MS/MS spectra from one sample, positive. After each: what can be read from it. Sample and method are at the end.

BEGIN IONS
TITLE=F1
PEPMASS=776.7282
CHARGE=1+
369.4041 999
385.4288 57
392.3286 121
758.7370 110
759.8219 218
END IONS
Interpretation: Tentative composition C53H94NO2+. A better scan would help confirm this. Some main peaks are unassigned, so the spectrum may be mixed. Elutes at 4510 s.

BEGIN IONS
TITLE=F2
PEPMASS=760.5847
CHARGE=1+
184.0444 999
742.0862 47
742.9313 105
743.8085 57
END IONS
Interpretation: The ion is C42H83NO8P+. A better scan would help confirm this. Elutes at 4511 s.

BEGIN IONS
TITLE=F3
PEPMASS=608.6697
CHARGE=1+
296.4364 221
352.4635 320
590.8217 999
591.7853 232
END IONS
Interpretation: Reads as inorganic or metal-containing ion. A better scan would help confirm this. Elutes at 4523 s.

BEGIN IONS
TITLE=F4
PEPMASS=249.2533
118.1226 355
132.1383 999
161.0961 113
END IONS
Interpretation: Fragments with one fitting formula: 132.1383 C7H18NO+, 118.1226 C6H16NO+. No confident formula. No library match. Elutes at 4527 s.

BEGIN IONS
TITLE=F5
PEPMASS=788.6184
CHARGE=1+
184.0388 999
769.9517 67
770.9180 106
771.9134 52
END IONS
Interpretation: Tentatively the lipid PC 36:1 (C44H86NO8P, [M+H]+). Elutes at 4529 s.
Assigned peaks: 184.0388 C11H6NO2+

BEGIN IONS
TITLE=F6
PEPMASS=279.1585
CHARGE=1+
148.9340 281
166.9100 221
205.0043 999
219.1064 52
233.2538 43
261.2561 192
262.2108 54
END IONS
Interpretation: The ion is C16H23O4+. A better scan would help confirm this. Some main peaks are unassigned, so the spectrum may be mixed. Elutes at 4533 s.

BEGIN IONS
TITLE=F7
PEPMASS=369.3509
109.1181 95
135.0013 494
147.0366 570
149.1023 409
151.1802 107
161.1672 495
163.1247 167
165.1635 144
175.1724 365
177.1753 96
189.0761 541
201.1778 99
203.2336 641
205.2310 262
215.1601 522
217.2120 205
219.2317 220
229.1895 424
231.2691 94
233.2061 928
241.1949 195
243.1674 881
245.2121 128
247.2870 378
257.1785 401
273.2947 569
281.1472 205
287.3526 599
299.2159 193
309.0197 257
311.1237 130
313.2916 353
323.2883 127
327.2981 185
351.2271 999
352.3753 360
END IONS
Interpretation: The ion is C27H45+. A better scan would help confirm this. Some main peaks are unassigned, so the spectrum may be mixed. Elutes at 4536 s.

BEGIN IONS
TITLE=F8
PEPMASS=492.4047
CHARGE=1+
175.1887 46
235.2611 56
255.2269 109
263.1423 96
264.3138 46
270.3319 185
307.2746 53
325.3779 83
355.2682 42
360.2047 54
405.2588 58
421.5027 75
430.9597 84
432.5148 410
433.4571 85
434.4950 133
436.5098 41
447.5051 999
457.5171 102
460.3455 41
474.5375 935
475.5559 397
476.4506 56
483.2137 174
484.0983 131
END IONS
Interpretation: Tentative composition C30H54NO4+. A better scan would help confirm this. Some main peaks are unassigned, so the spectrum may be mixed. Elutes at 4537 s.

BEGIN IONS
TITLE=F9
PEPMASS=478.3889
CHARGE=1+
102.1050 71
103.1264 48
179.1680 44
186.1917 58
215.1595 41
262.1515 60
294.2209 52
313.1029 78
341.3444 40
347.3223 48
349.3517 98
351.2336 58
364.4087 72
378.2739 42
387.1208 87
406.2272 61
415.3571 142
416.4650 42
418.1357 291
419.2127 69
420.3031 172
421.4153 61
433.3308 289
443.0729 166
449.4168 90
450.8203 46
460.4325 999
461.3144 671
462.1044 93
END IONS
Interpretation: Tentative composition C29H52NO4+. A better scan would help confirm this. Some main peaks are unassigned, so the spectrum may be mixed. Elutes at 4542 s.

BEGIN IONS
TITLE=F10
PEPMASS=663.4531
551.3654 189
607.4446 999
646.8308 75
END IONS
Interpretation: The ion is C42H64O4P+. A better scan would help confirm this. Some main peaks are unassigned, so the spectrum may be mixed. Elutes at 4550 s.

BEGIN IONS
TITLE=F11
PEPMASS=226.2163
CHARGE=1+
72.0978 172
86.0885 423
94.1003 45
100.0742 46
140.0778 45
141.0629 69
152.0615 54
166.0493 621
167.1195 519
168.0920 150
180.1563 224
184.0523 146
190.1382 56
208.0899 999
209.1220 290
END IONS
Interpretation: The ion is C14H28NO+. A better scan would help confirm this. Some main peaks are unassigned, so the spectrum may be mixed. Elutes at 4553 s.

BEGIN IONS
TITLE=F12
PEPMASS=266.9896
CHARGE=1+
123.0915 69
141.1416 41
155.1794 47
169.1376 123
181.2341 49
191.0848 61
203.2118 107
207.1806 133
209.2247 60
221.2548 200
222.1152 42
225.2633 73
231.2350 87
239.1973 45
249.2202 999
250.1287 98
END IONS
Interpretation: Reads as inorganic or metal-containing ion. A better scan would help confirm this. Elutes at 4554 s.

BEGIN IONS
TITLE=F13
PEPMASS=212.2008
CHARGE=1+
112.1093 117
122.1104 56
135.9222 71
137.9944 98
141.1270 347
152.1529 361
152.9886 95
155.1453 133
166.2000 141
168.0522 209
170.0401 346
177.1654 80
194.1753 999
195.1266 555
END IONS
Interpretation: Tentative composition C13H26NO+. Some main peaks are unassigned, so the spectrum may be mixed. Elutes at 4555 s.

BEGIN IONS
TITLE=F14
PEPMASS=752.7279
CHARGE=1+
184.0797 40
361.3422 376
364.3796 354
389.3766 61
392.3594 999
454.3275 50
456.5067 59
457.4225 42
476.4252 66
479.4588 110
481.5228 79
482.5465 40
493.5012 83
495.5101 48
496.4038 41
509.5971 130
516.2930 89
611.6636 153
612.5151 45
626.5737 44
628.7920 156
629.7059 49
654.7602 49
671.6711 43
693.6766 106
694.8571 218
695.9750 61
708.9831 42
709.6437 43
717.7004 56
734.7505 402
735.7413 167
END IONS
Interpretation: Tentative composition C51H94NO2+. Some main peaks are unassigned, so the spectrum may be mixed. Elutes at 4559 s.

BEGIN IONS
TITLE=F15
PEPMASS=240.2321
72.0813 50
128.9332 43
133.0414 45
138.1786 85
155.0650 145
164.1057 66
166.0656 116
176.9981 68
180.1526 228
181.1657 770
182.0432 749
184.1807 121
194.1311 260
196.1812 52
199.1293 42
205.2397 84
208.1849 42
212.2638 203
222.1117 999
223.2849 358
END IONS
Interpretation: Tentative composition C15H30NO+. A better scan would help confirm this. Some main peaks are unassigned, so the spectrum may be mixed. Elutes at 4560 s.

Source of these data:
Species: Homo sapiens
MS platform: LTQ Orbitrap Velos
Treatment: mock infection (no virus)
Time: 0 h
Method: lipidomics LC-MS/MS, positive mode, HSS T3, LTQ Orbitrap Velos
Material: primary lung fibroblasts
Title: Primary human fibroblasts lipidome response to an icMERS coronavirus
